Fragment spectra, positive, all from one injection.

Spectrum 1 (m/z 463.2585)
98.0599 [91] <C5H8NO+>
133.0647 [82] <C9H9O+>
161.0596 [711] <C10H9O2+>
162.0630 [373]
232.1333 [999] <C14H18NO2+>
233.1365 [968]
256.0966 [44] <C15H14NO3+>
Call: C28H35N2O4+; most likely C14H17NO2 as [2M+H]+. No structure assigned. This ion alone may not settle the call. RT = 7.8 min

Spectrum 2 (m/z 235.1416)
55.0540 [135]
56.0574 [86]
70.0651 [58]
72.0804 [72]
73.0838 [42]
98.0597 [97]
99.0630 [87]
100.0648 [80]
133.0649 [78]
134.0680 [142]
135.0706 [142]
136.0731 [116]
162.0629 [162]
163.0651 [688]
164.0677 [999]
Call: Fragments with one fitting formula: 98.0597 C5H8NO+, 72.0804 C4H10N+, 70.0651 C4H8N+, 55.0540 C4H7+. No formula scored well. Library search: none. RT = 7.8 min

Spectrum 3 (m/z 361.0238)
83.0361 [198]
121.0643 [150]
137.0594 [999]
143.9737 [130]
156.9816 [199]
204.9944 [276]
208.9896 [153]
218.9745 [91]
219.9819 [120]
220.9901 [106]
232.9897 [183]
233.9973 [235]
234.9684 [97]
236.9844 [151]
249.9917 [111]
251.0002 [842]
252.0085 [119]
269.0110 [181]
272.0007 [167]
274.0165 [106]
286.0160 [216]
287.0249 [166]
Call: Formula candidates: C14H9N4O6S+ (score 0.53, explains 100%). The first would be C14H8N4O6S as [M+H]+. Assuming C14H9N4O6S+: fragments: 274.0165 C13H8NO4S+, 251.0002 C11H7O5S+, 208.9896 C9H5O4S+. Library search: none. RT = 7.8 min

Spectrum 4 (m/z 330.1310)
82.0285 [145] <C4H4NO+>
84.0441 [42] <C4H6NO+>
100.0390 [158] <C4H6NO2+>
106.0261 [327] <C4H5NNaO+>
107.0339 [470] <C3H7O4+>
112.0758 [41] <C6H10NO+>
121.0645 [999] <C8H9O+>
128.0705 [95] <C6H10NO2+>
135.0288 [144] <C4H7O5+>
150.0525 [67] <C6H9NNaO2+>
212.0686 [92] <C11H11NNaO2+>
252.0993 [83] <C14H15NNaO2+ (C2H6O3 lost)>
268.0952 [139]
284.0889 [65] <C14H15NNaO4+ (C2H6O lost)>
298.1063 [95]
312.1213 [781]
Call: C16H21NNaO5+; most likely C16H21NO5 as [M+Na]+. No structure assigned. This ion alone may not settle the call. RT = 7.9 min

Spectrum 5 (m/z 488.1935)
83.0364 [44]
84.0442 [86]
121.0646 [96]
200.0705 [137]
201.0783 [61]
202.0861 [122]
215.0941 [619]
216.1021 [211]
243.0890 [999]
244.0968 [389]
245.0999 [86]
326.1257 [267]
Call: Fragments with one fitting formula: 121.0646 C8H9O+, 84.0442 C4H6NO+. No formula scored well. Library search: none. RT = 7.9 min

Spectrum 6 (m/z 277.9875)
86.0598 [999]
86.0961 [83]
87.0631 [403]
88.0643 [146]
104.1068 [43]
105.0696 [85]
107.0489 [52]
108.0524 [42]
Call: No formula scored well. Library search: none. RT = 7.9 min

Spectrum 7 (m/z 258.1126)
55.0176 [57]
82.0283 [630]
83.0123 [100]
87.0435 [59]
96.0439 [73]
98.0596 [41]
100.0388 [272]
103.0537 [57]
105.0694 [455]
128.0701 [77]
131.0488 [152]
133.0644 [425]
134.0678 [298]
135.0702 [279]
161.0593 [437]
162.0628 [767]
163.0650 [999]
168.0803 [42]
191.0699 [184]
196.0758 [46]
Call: Fragments with one fitting formula: 105.0694 C8H9+, 103.0537 C8H7+, 100.0388 C4H6NO2+, 96.0439 C5H6NO+, 87.0435 C4H7O2+, 83.0123 C4H3O2+, 82.0283 C4H4NO+, 55.0176 C3H3O+. No formula scored well. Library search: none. RT = 8.0 min

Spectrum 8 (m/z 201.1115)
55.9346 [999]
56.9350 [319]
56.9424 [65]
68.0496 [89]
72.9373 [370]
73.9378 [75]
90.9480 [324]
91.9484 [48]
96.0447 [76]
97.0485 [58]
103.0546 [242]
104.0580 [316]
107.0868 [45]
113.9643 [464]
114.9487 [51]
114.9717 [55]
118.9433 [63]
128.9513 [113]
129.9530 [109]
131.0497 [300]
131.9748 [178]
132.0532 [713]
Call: Fragments with one fitting formula: 68.0496 C4H6N+. No formula scored well. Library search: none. RT = 8.0 min

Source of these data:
Organism: Piper
Mass spectrometer: Orbitrap ID-X
Preparation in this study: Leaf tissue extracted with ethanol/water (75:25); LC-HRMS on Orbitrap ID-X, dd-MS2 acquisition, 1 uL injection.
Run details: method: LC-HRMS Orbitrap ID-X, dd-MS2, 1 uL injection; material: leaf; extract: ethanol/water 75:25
Project: Piper Plants LC-HRMS Screening
